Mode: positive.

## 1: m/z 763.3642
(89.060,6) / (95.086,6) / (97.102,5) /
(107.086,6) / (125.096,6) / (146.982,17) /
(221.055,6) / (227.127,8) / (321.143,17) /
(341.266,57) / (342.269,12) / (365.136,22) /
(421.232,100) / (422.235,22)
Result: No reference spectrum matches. No confident formula. By mass alone: 107.086 C8H11+, 97.102 C7H13+, 95.086 C7H11+, 89.060 C4H9O2+. Elutes at 5.4 min.

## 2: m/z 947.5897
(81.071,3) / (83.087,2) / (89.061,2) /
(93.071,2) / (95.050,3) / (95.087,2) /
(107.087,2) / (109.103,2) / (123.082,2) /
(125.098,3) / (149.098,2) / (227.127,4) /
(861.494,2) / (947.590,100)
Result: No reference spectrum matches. No confident formula. Elutes at 5.4 min.

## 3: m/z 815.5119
(81.070,4) "C6H9+" / (89.060,5) "C4H9O2+" / (93.070,4) "C7H9+" /
(95.086,5) "C7H11+" / (97.102,3) "C7H13+" / (107.086,5) "C8H11+" /
(109.101,4) "C8H13+" / (119.086,3) "C9H11+" / (121.101,3) /
(125.096,5) / (133.086,4) "C6H13O3+" / (227.127,5) "C12H19O4+" /
(729.401,4) "C35H62NaO14+" / (815.512,100) "C41H76NaO14+ (precursor)"
Result: Tentatively CCCCCCCCCc1ccc(OCCOCCOCCOCCOCCOCCOCCOCCOCCOCCOCCOCCOCCO)cc1 or a related isomer (C41H76O14, [M+Na]+). This ion alone may not settle the call. Estimated probability 0.51. Elutes at 5.4 min.

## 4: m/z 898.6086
(85.102,17) "C6H13+" / (87.045,37) "C4H7O2+" / (89.060,100) "C4H9O2+" /
(119.086,7) "C9H11+" / (121.065,13) "C8H9O+" / (131.070,11) "C6H11O3+" /
(133.086,65) "C6H13O3+" / (147.080,11) "C10H11O+" / (149.096,9) "C10H13O+" /
(165.091,8) "C10H13O2+" / (175.099,8) / (177.112,16) "C8H17O4+" /
(247.205,22) "C17H27O+" / (291.232,21) "C19H31O2+"
Result: Tentatively CCCCCCCCCc1ccc(OCCOCCOCCOCCOCCOCCOCCOCCOCCOCCOCCOCCOCCOCCOCCO)cc1 or a related isomer (C45H84O16, [M+NH4]+). Estimated probability 0.52. Elutes at 5.4 min.
Chance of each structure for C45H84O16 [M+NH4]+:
- 39% CCCCCCCCCc1ccc(OCCOCCOCCOCCOCCOCCOCCOCCOCCOCCOCCOCCOCCOCCOCCO)cc1
- 4% CCC(C)CCC(CC)c1ccc(OCCOCCOCCOCCOCCOCCOCCOCCOCCOCCOCCOCCOCCOCCOCCO)cc1
- 57% not listed

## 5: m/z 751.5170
(81.070,1) "C6H9+" / (85.102,1) "C6H13+" / (89.060,3) "C4H9O2+" /
(95.086,1) "C7H11+" / (97.101,1) "C7H13+" / (107.087,1) /
(109.101,1) "C8H13+" / (125.096,1) / (133.086,2) "C6H13O3+" /
(227.131,1) / (631.439,2) "C32H64NaO10+" / (632.440,1) /
(751.515,100) "C37H76NaO13+ (precursor)"
Result: C37H76NaO13+; most likely C37H76O13 as [M+Na]+. No structure assigned. This ion alone may not settle the call. Estimated probability 0.72. Elutes at 5.5 min.

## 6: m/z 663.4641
(81.071,1) / (89.060,2) "C4H9O2+" / (95.086,1) "C7H11+" /
(107.086,1) "C8H11+" / (109.101,1) "C8H13+" / (121.101,1) /
(125.096,1) / (133.086,1) "C6H13O3+" / (223.136,1) /
(543.386,1) "C28H56NaO8+" / (663.464,100) "C33H68NaO11+ (precursor)"
Result: Tentatively C13-Alcohol-10-ethoxylate, CCCCCCCCCCCCCOCCOCCOCCOCCOCCOCCOCCOCCOCCOCCO or a related isomer (C33H68O11, [M+Na]+). Class: Organooxygen compounds. This ion alone may not settle the call. Estimated probability 0.51. Elutes at 5.5 min.

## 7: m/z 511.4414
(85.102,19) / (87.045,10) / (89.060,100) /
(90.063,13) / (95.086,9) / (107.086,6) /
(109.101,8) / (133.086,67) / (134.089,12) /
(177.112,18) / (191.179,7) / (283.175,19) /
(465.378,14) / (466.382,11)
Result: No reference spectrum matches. No confident formula. By mass alone: 133.086 C6H13O3+, 109.101 C8H13+, 107.086 C8H11+, 95.086 C7H11+, 89.060 C4H9O2+, 87.045 C4H7O2+, 85.102 C6H13+. Elutes at 5.6 min.

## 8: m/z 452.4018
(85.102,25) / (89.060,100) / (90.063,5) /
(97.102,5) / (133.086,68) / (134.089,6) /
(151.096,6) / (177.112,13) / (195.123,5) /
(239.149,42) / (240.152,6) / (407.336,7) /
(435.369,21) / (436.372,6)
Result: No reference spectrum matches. No confident formula. By mass alone: 133.086 C6H13O3+, 97.102 C7H13+, 89.060 C4H9O2+, 85.102 C6H13+. Elutes at 5.7 min.

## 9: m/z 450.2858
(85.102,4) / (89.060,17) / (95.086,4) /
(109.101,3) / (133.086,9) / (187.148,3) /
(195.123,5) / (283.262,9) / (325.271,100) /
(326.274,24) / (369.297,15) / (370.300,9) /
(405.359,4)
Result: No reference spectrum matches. No confident formula. By mass alone: 133.086 C6H13O3+, 89.060 C4H9O2+. Elutes at 5.9 min.

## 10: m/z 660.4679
(81.070,38) "C6H9+" / (83.086,47) "C6H11+" / (85.077,33) /
(95.086,53) "C7H11+" / (97.101,43) "C7H13+" / (109.101,39) "C8H13+" /
(125.096,53) / (189.112,52) "C9H17O4+" / (199.096,38) "C10H15O4+" /
(213.112,52) "C11H17O4+" / (227.127,100) "C12H19O4+" / (369.190,45) /
(387.200,39) "C19H31O8+" / (625.433,42) "C35H61O9+"
Result: Tentative composition C35H66NO10+. Elutes at 5.9 min.

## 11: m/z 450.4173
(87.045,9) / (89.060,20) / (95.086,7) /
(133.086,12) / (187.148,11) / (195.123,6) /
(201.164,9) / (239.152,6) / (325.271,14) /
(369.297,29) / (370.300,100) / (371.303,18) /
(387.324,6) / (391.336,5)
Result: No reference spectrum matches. No confident formula. By mass alone: 133.086 C6H13O3+, 95.086 C7H11+, 89.060 C4H9O2+, 87.045 C4H7O2+. Elutes at 5.9 min.

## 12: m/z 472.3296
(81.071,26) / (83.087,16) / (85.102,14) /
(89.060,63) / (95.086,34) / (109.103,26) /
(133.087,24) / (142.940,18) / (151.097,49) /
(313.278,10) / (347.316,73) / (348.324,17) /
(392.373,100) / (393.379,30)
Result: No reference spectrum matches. No confident formula. Losses from the precursor: SO3 to 392.373. By mass alone: 151.097 C6H15O4+, 95.086 C7H11+, 89.060 C4H9O2+. Elutes at 6.0 min.

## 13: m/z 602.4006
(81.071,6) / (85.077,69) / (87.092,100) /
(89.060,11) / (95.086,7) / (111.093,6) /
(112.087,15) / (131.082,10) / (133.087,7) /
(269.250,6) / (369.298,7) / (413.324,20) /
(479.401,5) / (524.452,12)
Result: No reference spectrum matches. No confident formula. By mass alone: 131.082 C5H11N2O2+, 95.086 C7H11+, 89.060 C4H9O2+, 87.092 C4H11N2+, 85.077 C4H9N2+. Elutes at 6.0 min.

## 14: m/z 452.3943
(83.086,3) / (85.102,17) "C6H13+" / (89.060,100) /
(90.064,5) / (97.102,6) "C7H13+" / (107.071,3) /
(133.086,54) / (134.089,4) / (151.096,5) "C6H15O4+" /
(177.112,11) / (239.149,20) "C10H23O6+" / (285.278,4) /
(435.368,23) "C24H51O6+" / (436.371,8)
Result: Tentatively CCCCCCCCCCCCCCOCCOCCOCCOCCOCCO or a related isomer (C24H50O6, [M+NH4]+). Class: Organooxygen compounds. Estimated probability 0.55. Elutes at 6.0 min.
Chance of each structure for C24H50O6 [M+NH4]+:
- 55% CCCCCCCCCCCCCCOCCOCCOCCOCCOCCO
- 45% not listed

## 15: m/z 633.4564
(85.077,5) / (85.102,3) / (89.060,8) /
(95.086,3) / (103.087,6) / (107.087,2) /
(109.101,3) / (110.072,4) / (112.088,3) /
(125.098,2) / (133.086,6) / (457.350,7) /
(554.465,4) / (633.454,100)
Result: Tentative composition C34H65O10+. Elutes at 6.1 min.

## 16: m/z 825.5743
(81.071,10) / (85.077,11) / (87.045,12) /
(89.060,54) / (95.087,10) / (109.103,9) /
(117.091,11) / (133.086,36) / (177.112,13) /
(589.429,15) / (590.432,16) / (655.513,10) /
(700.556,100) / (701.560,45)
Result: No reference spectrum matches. No confident formula. By mass alone: 133.086 C6H13O3+, 117.091 C6H13O2+, 89.060 C4H9O2+, 87.045 C4H7O2+, 85.077 C4H9N2+. Elutes at 6.1 min.

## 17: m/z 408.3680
(81.071,9) "C6H9+" / (85.102,19) "C6H13+" / (87.045,8) "C4H7O2+" /
(89.060,100) / (95.086,8) "C7H11+" / (109.102,7) /
(124.087,8) / (133.086,41) / (151.096,9) "C6H15O4+" /
(177.113,10) / (195.122,41) "C8H19O5+" / (257.044,21) /
(391.341,41) "C22H47O5+" / (392.344,11)
Result: Tentatively 2-[2-[2-(2-tetradecoxyethoxy)ethoxy]ethoxy]ethanol, CCCCCCCCCCCCCCOCCOCCOCCOCCO or a related isomer (C22H46O5, [M+NH4]+). Class: Organooxygen compounds. Estimated probability 0.68. Elutes at 6.1 min.
Chance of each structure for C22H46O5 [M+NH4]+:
- 68% 2-[2-[2-(2-tetradecoxyethoxy)ethoxy]ethoxy]ethanol, CCCCCCCCCCCCCCOCCOCCOCCOCCO
- 32% not listed

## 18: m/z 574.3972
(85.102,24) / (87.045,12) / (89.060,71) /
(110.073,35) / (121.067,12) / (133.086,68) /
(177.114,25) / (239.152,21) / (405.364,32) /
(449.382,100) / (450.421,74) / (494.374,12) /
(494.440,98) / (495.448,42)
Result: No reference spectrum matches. No confident formula. Losses from the precursor: SO3 to 494.440. By mass alone: 133.086 C6H13O3+, 89.060 C4H9O2+. Elutes at 6.3 min.

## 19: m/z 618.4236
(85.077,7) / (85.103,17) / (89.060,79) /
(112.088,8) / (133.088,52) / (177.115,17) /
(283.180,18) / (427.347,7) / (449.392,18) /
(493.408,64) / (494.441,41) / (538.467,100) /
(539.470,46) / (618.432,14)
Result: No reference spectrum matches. No confident formula. Losses from the precursor: SO3 to 538.467. By mass alone: 89.060 C4H9O2+. Elutes at 6.3 min.

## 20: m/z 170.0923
(83.061,39) "C4H7N2+" / (83.086,13) "C6H11+" / (85.077,15) "C4H9N2+" /
(89.071,73) "C3H9N2O+" / (97.076,15) "C5H9N2+" / (98.072,43) "C4H8N3+" /
(110.072,17) "C5H8N3+" / (111.092,66) "C6H11N2+" / (112.088,13) /
(124.087,100) "C6H10N3+" / (125.072,13) / (126.103,20) "C6H12N3+" /
(130.061,55) "C4H8N3O2+" / (154.136,20)
Result: C7H12N3O2+; most likely C7H11N3O2 as [M+H]+. No structure assigned. Estimated probability 0.82. Elutes at 6.4 min.

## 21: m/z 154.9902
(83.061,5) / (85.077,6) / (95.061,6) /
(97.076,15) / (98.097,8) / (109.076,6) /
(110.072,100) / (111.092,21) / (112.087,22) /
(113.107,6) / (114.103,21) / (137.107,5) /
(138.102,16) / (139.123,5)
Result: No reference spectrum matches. No confident formula. Elutes at 6.5 min.

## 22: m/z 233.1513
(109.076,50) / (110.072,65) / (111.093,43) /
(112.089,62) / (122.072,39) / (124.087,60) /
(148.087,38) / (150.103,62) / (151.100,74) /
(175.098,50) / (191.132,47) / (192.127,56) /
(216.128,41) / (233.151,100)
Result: Tentative composition C11H17N6+. This ion alone may not settle the call. Elutes at 6.6 min.

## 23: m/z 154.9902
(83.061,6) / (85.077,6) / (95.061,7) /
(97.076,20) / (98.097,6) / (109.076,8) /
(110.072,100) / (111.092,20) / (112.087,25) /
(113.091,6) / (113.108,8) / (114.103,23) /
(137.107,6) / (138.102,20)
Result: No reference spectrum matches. No confident formula. Elutes at 7.4 min.

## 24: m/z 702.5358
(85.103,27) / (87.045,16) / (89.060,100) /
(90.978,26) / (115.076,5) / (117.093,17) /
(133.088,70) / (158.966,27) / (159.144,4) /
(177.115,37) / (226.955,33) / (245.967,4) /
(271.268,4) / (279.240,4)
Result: Tentative composition C35H76NO12+. This spectrum alone may not be enough to confirm it. Elutes at 7.6 min.

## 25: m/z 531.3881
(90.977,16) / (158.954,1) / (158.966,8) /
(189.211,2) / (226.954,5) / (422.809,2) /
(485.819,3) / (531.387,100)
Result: Tentative composition C27H56NaO8+. This ion alone may not settle the call. Elutes at 7.7 min.

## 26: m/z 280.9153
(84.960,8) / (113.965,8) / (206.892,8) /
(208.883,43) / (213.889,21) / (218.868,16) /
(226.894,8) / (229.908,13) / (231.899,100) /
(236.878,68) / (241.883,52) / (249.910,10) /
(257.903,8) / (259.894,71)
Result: Reads as inorganic or metal-containing ion. Estimated probability 0.80. Elutes at 7.9 min.

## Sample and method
Study organism: Bike
MS platform: Q Exactive
Study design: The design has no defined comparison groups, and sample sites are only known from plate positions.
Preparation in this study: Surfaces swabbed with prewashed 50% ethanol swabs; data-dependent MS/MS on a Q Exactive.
This injection: material: swab of bike, helmet or lock surface; setting: bike and helmet surfaces; extract: 50% ethanol swab
Study: Wide MS Course Human Habitat Group 1
